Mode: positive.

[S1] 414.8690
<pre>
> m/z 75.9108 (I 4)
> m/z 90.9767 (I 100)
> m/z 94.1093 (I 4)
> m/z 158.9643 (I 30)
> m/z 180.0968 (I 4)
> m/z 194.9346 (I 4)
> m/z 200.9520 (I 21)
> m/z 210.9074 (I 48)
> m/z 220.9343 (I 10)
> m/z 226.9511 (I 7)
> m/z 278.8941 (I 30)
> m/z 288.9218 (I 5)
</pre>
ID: Reads as inorganic or metal-containing ion. Elutes at 831 s.

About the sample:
Sample origin: Escherichia coli
Mass spectrometer: Q Exactive
Preparation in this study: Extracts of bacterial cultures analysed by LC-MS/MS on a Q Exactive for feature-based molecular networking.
Strain: Nissle
Dataset: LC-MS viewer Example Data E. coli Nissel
